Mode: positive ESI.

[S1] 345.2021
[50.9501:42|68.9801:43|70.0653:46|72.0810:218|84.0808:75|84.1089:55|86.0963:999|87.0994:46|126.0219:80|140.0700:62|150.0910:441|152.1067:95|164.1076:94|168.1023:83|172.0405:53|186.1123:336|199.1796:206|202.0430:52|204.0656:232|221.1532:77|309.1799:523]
Candidate ion formulas, none certain: C16H29N2O6+, score 0.09. Low-mass fragments fit 168.1023 C9H14NO2+, 152.1067 C9H14NO+, 150.0910 C9H12NO+, 86.0963 C5H12N+, 84.0808 C5H10N+, 72.0810 C4H10N+. It comes off at 2.7 min.

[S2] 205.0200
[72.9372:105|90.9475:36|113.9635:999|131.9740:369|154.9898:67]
Reads as inorganic or metal-containing ion. Confidence 0.80. It comes off at 8.8 min.

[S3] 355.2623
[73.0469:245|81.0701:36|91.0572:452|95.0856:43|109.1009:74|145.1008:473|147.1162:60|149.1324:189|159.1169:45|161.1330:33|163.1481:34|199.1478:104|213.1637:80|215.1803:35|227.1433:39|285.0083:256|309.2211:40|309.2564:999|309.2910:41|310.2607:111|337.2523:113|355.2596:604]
Losses from the precursor: H2O to 337.2523, CH2O2 to 309.2564. Low-mass fragments fit 149.1324 C11H17+, 147.1162 C11H15+, 145.1008 C11H13+, 109.1009 C8H13+. It comes off at 6.8 min.

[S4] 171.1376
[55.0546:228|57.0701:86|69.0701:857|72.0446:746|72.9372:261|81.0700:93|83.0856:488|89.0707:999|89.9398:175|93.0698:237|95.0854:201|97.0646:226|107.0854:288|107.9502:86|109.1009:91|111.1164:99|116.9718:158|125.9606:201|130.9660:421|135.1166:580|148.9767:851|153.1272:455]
Likely formula C10H18O2 ([M+H]+, ion C10H19O2+). It comes off at 7.0 min.

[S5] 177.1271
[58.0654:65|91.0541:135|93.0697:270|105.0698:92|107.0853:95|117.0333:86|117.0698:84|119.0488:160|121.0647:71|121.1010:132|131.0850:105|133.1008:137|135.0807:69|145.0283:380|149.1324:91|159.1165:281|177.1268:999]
Likely formula C12H18O2 ([M+H-H2O]+, ion C12H17O+). A better scan would help confirm this. Confidence 0.78. It comes off at 3.3 min.
Peak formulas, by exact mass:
  91.0541 = C7H7+
  93.0697 = C7H9+
  105.0698 = C8H9+
  107.0853 = C8H11+
  117.0698 = C9H9+
  119.0488 = C8H7O+
  121.0647 = C8H9O+
  121.1010 = C9H13+
  131.0850 = C10H11+
  133.1008 = C10H13+
  135.0807 = C9H11O+
  149.1324 = C11H17+
  159.1165 = C12H15+
  177.1268 = C12H17O+ (precursor)

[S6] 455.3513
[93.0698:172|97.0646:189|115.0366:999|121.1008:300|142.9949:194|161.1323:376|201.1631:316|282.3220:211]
Best ion formula, uncertain: C30H47O3+. It comes off at 7.1 min.

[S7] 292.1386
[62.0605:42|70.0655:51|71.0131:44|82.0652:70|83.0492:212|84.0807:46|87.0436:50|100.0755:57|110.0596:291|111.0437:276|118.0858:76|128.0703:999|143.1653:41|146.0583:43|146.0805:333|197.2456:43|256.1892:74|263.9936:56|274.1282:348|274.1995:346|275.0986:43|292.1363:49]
Best ion formula, uncertain: C12H22NO7+. A better scan would help confirm this. Confidence 0.82. It comes off at 2.3 min.
Peak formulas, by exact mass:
  62.0605 = C2H8NO+
  70.0655 = C4H8N+
  71.0131 = C3H3O2+
  82.0652 = C5H8N+
  83.0492 = C5H7O+
  84.0807 = C5H10N+
  87.0436 = C4H7O2+
  100.0755 = C5H10NO+
  110.0596 = C6H8NO+
  111.0437 = C6H7O2+
  118.0858 = C5H12NO2+
  128.0703 = C6H10NO2+
  146.0805 = C6H12NO3+
  274.1282 = C12H20NO6+
  292.1363 = C12H22NO7+ (precursor)

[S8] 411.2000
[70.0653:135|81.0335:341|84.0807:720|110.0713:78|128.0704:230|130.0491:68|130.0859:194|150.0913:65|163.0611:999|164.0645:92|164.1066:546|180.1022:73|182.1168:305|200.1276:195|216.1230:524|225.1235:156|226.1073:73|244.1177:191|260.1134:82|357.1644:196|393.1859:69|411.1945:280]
Low-mass fragments fit 164.1066 C10H14NO+, 150.0913 C9H12NO+, 130.0859 C6H12NO2+, 130.0491 C5H8NO3+, 128.0704 C6H10NO2+, 110.0713 C5H8N3+, 84.0807 C5H10N+, 81.0335 C5H5O+, 70.0653 C4H8N+. It comes off at 0.3 min.

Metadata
Source: Mus musculus
Instrument: Q Exactive
Preparation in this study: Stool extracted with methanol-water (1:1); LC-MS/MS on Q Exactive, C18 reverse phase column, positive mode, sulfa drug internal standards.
Extract: methanol-water (1:1)
Method: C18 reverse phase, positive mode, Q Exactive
Sleep: ad libitum
Latitude and longitude as deposited: 42.06 N, 87.67 W
Strain: C57BL/6N
Material: stool
Treatment: BBS (control)
Time: necropsy
Data set: ONR Primary - Stool
Tags: sleep, GNPS, ONR, Stool, Metabolomics
Repository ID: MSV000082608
